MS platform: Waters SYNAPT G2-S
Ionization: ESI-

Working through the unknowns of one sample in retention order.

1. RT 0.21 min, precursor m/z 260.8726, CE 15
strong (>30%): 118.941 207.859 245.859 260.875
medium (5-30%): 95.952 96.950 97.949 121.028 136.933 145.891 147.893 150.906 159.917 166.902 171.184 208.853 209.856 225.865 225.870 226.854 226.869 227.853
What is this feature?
Likely inorganic or metal-containing ion. A better scan would help confirm this.

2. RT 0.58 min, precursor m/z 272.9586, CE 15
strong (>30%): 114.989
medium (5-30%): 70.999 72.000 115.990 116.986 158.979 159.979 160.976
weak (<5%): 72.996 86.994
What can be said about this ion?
No confident formula. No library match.

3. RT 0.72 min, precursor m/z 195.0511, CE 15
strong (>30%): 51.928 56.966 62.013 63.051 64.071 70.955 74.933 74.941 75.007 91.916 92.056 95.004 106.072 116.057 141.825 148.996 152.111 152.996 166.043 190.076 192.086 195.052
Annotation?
Tentative composition C6H11O7-. A better scan would help confirm this. Much of the strong signal is not assigned to this ion.

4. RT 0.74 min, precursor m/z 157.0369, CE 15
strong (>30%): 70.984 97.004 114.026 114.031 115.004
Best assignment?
Likely Allantoin, NC(=O)NC1N=C(O)N=C1O (C4H6N4O3, [M-H]-). Much of the strong signal is not assigned to this ion.

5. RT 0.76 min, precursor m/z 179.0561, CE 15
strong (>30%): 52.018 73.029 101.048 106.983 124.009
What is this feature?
Tentative composition C6H11O6-. A better scan would help confirm this. Much of the strong signal is not assigned to this ion.

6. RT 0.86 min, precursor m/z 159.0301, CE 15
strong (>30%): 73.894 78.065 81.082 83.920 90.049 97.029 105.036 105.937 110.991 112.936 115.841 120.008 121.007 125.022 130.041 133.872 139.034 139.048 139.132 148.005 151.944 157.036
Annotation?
Tentative composition C6H7O5-. Much of the strong signal is not assigned to this ion.

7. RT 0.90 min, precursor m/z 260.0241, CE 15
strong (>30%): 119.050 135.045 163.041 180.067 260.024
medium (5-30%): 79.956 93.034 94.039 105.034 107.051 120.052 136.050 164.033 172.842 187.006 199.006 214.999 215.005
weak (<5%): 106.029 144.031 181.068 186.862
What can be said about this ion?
Likely tyrosine O-sulfate, NC(Cc1ccc(OS(=O)(=O)O)cc1)C(=O)O (C9H11NO6S, [M-H]-).
Peak formulas, by exact mass: 93.034 C6H5O- | 105.034 C7H5O- | 106.029 C6H4NO- | 107.051 C7H7O- | 119.050 C8H7O- | 135.045 C8H7O2- | 144.031 C5H6NO4- | 163.041 C9H7O3- | 180.067 C9H10NO3- from *Oc1ccc(CC(N)C(=O)O)cc1 | 187.006 C7H7O4S- from *Cc1ccc(OS(=O)(=O)O)cc1 | 199.006 C8H7O4S- | 260.024 precursor
Possible structures for C9H11NO6S [M-H]- (probability): tyrosine O-sulfate, NC(Cc1ccc(OS(=O)(=O)O)cc1)C(=O)O 0.74 | not listed 0.26

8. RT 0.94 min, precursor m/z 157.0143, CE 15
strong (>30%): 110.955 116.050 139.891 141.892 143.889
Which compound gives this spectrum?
Tentative composition C6H5O5-. Much of the strong signal is not assigned to this ion.

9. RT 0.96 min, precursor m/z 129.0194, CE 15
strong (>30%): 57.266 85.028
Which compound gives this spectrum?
The ion is C5H5O4-. Another ion of the same compound would help confirm this. Much of the strong signal is not assigned to this ion.

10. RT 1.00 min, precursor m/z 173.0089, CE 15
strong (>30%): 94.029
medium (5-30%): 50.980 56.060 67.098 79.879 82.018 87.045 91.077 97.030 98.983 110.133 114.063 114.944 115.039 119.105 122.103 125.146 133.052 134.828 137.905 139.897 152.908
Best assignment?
Tentative composition C6H5O6-. Much of the strong signal is not assigned to this ion.

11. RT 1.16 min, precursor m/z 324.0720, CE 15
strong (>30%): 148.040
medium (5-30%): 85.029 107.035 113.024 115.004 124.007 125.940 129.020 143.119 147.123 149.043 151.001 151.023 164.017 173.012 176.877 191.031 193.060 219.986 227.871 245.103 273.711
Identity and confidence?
Tentative composition C14H14NO8-. A better scan would help confirm this.
Peak formulas, by exact mass: 85.029 C4H5O2- | 107.035 C3H7O4- | 113.024 C5H5O3- | 115.004 C4H3O4- | 129.020 C5H5O4- | 148.040 C8H6NO2-

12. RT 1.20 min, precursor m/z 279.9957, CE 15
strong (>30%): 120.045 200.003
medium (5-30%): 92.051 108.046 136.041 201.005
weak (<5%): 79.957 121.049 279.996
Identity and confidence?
Formula candidates: C8H10NO6S2-, score 0.60. If right, neutral C8H11NO6S2, [M-H]-. Under C8H10NO6S2-: peaks explained: 200.003 C7H6NO4S-, 136.041 C7H6NO2-, 120.045 C7H6NO-, 108.046 C6H6NO-, 92.051 C6H6N-. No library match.

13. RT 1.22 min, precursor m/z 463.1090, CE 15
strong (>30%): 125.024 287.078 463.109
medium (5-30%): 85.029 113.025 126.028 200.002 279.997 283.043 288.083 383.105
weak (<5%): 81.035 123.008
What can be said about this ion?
Neutral losses: C6H8O6 to 287.078. No confident formula. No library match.

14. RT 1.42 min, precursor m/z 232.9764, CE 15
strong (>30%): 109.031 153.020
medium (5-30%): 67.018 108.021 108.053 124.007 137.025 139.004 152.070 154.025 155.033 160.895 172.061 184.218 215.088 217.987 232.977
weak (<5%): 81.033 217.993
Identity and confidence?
C7H5O7S-; most likely C7H6O7S as [M-H]-. No structure assigned.
Peak formulas, by exact mass: 67.018 C4H3O- | 109.031 C6H5O2- | 137.025 C7H5O3- | 153.020 C7H5O4- | 232.977 precursor

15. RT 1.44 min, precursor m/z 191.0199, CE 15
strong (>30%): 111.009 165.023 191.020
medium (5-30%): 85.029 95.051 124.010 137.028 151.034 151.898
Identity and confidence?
Tentatively Citric acid, O=C(O)CC(O)(CC(=O)O)C(=O)O (C6H8O7, [M-H]-).
Peak formulas, by exact mass: 85.029 C4H5O2- | 111.009 C5H3O3- | 191.020 precursor
Possible structures for C6H8O7 [M-H]- (probability): Citric acid, O=C(O)CC(O)(CC(=O)O)C(=O)O 0.61 | not listed 0.39

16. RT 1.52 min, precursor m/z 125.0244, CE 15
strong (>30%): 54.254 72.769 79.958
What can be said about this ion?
The ion is C6H5O3-. Possibly formed in the source. Much of the strong signal is not assigned to this ion.

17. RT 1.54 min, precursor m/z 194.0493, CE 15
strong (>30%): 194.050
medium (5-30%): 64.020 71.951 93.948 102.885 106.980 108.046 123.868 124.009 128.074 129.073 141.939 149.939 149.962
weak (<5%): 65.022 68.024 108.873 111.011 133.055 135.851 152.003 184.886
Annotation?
Neutral losses: C3H6 to 152.003. No confident formula. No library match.

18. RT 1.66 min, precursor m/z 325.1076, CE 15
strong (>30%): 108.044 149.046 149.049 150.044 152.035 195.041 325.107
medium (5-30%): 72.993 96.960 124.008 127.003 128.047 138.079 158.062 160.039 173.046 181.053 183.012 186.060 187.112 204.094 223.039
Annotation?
Formula candidates: C11H21N2O7S-, score 0.40. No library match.

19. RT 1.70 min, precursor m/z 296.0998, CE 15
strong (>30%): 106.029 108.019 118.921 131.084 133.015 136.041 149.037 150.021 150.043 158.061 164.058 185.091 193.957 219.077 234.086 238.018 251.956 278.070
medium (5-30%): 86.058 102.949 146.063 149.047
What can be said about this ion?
Tentative composition C11H14N5O5-.
Peak formulas, by exact mass: 106.029 C6H4NO- | 108.019 C4H2N3O- | 131.084 C5H11N2O2- | 136.041 C7H6NO2- | 149.037 C7H5N2O2- | 149.047 C6H5N4O- | 150.021 C7H4NO3- | 150.043 C5H4N5O- | 164.058 C6H6N5O-
Possible structures for C11H15N5O5 [M-H]- (probability): 7-Methylguanosine, C[n+]1cn(C2OC(CO)C(O)C2O)c2nc(N)[n-]c(=O)c21 0.11 | not listed 0.89

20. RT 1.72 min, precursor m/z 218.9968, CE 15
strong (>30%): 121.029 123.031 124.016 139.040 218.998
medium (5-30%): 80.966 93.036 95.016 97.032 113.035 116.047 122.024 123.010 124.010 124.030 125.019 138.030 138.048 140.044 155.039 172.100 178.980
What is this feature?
Tentative composition C7H7O6S-.

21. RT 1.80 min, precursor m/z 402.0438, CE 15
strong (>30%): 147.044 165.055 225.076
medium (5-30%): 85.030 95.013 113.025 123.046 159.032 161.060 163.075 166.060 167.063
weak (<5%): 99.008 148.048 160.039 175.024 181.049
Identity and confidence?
C16H13NNaO10-; most likely C16H15NO10 as [M+Na-2H]-. No structure assigned. Another ion of the same compound would help confirm this.
Peak formulas, by exact mass: 85.030 C4H5O2- | 95.013 C5H3O2- | 99.008 C4H3O3- | 113.025 C5H5O3- | 123.046 C7H7O2- | 161.060 C10H9O2- | 165.055 C9H9O3- | 175.024 C6H7O6-

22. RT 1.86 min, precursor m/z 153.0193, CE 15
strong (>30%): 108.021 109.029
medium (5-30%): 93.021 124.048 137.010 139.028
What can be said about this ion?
Tentatively 2,5-dihydroxybenzoic acid, O=C(O)c1cc(O)ccc1O (C7H6O4, [M-H]-).
Peak formulas, by exact mass: 109.029 C6H5O2-
Possible structures for C7H6O4 [M-H]- (probability): 2,5-dihydroxybenzoic acid, O=C(O)c1cc(O)ccc1O 0.52 | 2,3-Dihydroxybenzoic acid, O=C(O)c1cccc(O)c1O 0.05 | not listed 0.43
